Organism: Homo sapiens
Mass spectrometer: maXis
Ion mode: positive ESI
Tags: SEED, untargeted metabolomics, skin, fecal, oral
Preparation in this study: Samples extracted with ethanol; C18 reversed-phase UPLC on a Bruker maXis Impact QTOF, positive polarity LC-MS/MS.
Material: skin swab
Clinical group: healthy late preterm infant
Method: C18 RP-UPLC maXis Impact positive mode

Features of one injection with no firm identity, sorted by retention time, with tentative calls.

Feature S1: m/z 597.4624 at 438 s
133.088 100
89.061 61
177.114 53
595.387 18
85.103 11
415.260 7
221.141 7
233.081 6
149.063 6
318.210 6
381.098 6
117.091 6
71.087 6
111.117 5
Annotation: Ion C31H65O10+, likely [M+H]+ of C31H64O10; structure open. A better scan would help confirm this.
Candidates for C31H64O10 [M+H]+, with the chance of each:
  CCCCCCCCCCCCCOCCOCCOCCOCCOCCOCCOCCOCCOCCO, p=0.21
  CC(C)CCCCCCCCCCOCCOCCOCCOCCOCCOCCOCCOCCOCCO, p=0.03
  CCCCCCCCCCC(C)COCCOCCOCCOCCOCCOCCOCCOCCOCCO, p=0.03
  something else, p=0.73
Peak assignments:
  71.087 = C5H11+
  85.103 = C6H13+
  89.061 = C4H9O2+
  111.117 = C8H15+
  117.091 = C6H13O2+
  133.088 = C6H13O3+
  177.114 = C8H17O4+
  221.141 = C10H21O5+

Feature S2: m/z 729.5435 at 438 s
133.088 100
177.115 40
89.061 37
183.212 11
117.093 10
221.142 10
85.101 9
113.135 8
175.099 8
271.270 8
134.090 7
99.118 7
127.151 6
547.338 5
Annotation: Tentative composition C37H77O13+. This ion alone may not settle the call.
Peak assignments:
  85.101 = C6H13+
  89.061 = C4H9O2+
  99.118 = C7H15+
  117.093 = C6H13O2+
  133.088 = C6H13O3+
  183.212 = C13H27+
  547.338 = C24H51O13+

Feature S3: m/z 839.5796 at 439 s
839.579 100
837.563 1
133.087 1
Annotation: Tentative composition C41H84NaO15+. A better scan would help confirm this.

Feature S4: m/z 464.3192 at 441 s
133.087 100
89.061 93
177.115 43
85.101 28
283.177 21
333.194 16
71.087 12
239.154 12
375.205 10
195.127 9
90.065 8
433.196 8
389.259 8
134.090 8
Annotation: Fragments with one fitting formula: 89.061 C4H9O2+, 85.101 C6H13+, 71.087 C5H11+.

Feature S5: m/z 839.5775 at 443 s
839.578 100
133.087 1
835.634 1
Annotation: Tentative composition C41H84NaO15+. A better scan would help confirm this.
Candidates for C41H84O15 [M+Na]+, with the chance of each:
  CCCCCCCCCCCCCOCCOCCOCCOCCOCCOCCOCCOCCOCCOCCOCCOCCOCCOCCO, p=0.29
  CC(C)CCCCCCCCCCOCCOCCOCCOCCOCCOCCOCCOCCOCCOCCOCCOCCOCCOCCO, p=0.03
  something else, p=0.68
Peak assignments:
  133.087 = C6H13O3+
  839.578 = C41H84NaO15+ (precursor)

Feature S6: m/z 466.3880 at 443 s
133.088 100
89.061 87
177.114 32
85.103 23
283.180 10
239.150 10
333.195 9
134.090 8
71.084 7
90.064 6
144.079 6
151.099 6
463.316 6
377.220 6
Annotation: Fragments with one fitting formula: 89.061 C4H9O2+, 85.103 C6H13+.

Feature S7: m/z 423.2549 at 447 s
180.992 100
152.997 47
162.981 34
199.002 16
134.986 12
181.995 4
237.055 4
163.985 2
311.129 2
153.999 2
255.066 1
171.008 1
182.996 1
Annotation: [M+H]+ of C20H39O7P; best candidate, uncertain: dibutyl 2-dibutoxyphosphorylbutanedioate, CCCCOC(=O)CC(C(=O)OCCCC)P(=O)(OCCCC)OCCCC. A better scan would help confirm this.
Candidates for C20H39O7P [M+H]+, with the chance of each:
  dibutyl 2-dibutoxyphosphorylbutanedioate, CCCCOC(=O)CC(C(=O)OCCCC)P(=O)(OCCCC)OCCCC, p=0.54
  something else, p=0.46
Peak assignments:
  134.986 = C3H4O4P+
  152.997 = C3H6O5P+
  162.981 = C4H4O5P+
  180.992 = C4H6O6P+
  237.055 = C8H14O6P+

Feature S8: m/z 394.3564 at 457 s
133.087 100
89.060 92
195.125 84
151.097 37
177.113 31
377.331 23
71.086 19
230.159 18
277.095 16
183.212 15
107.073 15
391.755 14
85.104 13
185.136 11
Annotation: Tentatively 2-[2-[2-(2-tridecoxyethoxy)ethoxy]ethoxy]ethanol, CCCCCCCCCCCCCOCCOCCOCCOCCO or a related isomer (C21H44O5, [M+NH4]+). A better scan would help confirm this.
Candidates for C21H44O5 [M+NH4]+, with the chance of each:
  2-[2-[2-(2-tridecoxyethoxy)ethoxy]ethoxy]ethanol, CCCCCCCCCCCCCOCCOCCOCCOCCO, p=0.58
  something else, p=0.42
Peak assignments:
  71.086 = C5H11+
  151.097 = C6H15O4+
  183.212 = C13H27+
  195.125 = C8H19O5+
  377.331 = C21H45O5+ loss of NH3

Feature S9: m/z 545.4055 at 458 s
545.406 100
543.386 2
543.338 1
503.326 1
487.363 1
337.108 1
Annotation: Tentative composition C28H58NaO8+. This ion alone may not settle the call.

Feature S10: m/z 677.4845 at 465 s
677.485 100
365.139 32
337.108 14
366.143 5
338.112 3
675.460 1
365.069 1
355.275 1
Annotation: Tentative composition C34H70NaO11+. This ion alone may not settle the call.

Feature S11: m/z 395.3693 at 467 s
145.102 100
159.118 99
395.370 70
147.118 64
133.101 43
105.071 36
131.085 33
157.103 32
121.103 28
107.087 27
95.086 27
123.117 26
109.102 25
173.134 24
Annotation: Ion C29H47+, likely [M+H-2H2O]+ of C29H50O2; structure open. Class: Steroids and steroid derivatives.
Peak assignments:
  95.086 = C7H11+
  105.071 = C8H9+
  107.087 = C8H11+
  109.102 = C8H13+
  121.103 = C9H13+
  123.117 = C9H15+
  131.085 = C10H11+
  133.101 = C10H13+
  145.102 = C11H13+
  147.118 = C11H15+
  157.103 = C12H13+
  159.118 = C12H15+
  173.134 = C13H17+
  395.370 = C29H47+ (precursor)

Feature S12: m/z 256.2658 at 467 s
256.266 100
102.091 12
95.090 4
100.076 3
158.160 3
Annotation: Tentative composition C16H34NO+.
Candidates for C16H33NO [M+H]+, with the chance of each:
  Palmitamide, CCCCCCCCCCCCCCCC(N)=O, p=0.15
  something else, p=0.85
Peak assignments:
  100.076 = C5H10NO+
  102.091 = C5H12NO+
  256.266 = C16H34NO+ (precursor)

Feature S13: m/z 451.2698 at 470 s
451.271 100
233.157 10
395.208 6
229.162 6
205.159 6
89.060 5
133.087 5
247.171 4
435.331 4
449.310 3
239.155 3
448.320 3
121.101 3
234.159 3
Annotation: Tentative composition C23H40NaO7+. This ion alone may not settle the call.
Peak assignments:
  89.060 = C4H9O2+
  133.087 = C6H13O3+
  233.157 = C15H21O2+
  247.171 = C16H23O2+
  395.208 = C19H32NaO7+ loss of C4H8
  451.271 = C23H40NaO7+ (precursor)

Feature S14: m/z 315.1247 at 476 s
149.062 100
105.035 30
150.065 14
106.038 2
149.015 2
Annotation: [M+H]+ of C18H18O5; probably Diethylene glycol dibenzoate, O=C(OCCOCCOC(=O)c1ccccc1)c1ccccc1 or a near isomer.
Candidates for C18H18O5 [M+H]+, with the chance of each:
  Diethylene glycol dibenzoate, O=C(OCCOCCOC(=O)c1ccccc1)c1ccccc1, p=0.45
  something else, p=0.55
Peak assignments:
  105.035 = C7H5O+
  149.062 = C9H9O2+

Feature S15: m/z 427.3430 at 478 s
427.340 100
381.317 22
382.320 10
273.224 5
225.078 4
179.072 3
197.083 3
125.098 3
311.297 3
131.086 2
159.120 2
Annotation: Formula candidates: C26H43N4O+ (score 0.14, explains 93%).

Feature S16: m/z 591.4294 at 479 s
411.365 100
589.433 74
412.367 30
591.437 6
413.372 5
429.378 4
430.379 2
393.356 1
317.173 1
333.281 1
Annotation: The ion is C35H59O7+. A better scan would help confirm this.

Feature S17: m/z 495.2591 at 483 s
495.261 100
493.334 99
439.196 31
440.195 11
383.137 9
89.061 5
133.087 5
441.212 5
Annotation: Neutral losses: C4H8 to 439.196. Fragments with one fitting formula: 89.061 C4H9O2+.

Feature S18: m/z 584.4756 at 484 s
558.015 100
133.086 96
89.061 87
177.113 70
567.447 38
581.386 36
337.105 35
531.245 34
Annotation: Ion C30H66NO9+, likely [M+NH4]+ of C30H62O9; structure open. Class: Organooxygen compounds.
Candidates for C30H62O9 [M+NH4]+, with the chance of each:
  CCCCCCCCCCCCCCOCCOCCOCCOCCOCCOCCOCCOCCO, p=0.49
  something else, p=0.51
Peak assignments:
  89.061 = C4H9O2+
  133.086 = C6H13O3+
  177.113 = C8H17O4+
  567.447 = C30H63O9+ loss of NH3

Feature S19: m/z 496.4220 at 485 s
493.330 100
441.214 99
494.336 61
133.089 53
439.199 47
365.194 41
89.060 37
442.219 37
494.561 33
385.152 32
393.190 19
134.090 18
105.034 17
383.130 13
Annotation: Tentative composition C26H58NO7+. A better scan would help confirm this. Some main peaks are unassigned, so the spectrum may be mixed.

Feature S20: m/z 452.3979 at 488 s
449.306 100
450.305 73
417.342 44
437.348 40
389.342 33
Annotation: Tentative composition C24H54NO6+. A better scan would help confirm this. Some main peaks are unassigned, so the spectrum may be mixed.

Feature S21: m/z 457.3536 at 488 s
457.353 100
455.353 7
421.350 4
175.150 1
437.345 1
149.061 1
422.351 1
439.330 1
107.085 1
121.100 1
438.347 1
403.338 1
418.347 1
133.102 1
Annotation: Neutral losses: HF to 437.345.

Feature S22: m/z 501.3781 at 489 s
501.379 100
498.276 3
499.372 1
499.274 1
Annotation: Tentative composition C26H54NaO7+. This ion alone may not settle the call.

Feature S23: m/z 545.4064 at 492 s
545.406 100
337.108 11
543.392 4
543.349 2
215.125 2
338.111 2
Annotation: Tentative composition C28H58NaO8+. This ion alone may not settle the call.

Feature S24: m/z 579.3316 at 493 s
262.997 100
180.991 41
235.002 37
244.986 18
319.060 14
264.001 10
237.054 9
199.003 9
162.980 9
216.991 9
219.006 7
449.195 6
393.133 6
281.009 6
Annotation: Tentative composition C28H52O10P+. A better scan would help confirm this.

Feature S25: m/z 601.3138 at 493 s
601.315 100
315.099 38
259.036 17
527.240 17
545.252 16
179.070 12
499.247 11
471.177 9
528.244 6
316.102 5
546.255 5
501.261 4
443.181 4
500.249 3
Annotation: Ion C28H51NaO10P+, likely [M+Na]+ of C28H51O10P; structure open. A better scan would help confirm this.
Peak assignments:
  443.181 = C19H33NaO8P+
  471.177 = C20H33NaO9P+
  527.240 = C24H41NaO9P+ loss of C4H10O
  545.252 = C24H43NaO10P+ loss of C4H8
  601.315 = C28H51NaO10P+ (precursor)

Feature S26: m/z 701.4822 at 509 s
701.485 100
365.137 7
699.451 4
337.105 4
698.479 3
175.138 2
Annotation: Tentative composition C36H70NaO11+. A better scan would help confirm this.

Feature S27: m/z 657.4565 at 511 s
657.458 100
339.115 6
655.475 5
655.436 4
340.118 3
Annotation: The ion is C34H66NaO10+. A better scan would help confirm this.

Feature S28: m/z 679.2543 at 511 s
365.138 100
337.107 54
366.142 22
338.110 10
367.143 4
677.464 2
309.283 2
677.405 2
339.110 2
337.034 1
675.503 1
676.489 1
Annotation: Formula candidates: C40H39O10+ (score 0.18, explains 83%).

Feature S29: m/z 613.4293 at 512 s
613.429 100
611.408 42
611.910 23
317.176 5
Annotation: The ion is C32H62NaO9+. This ion alone may not settle the call.
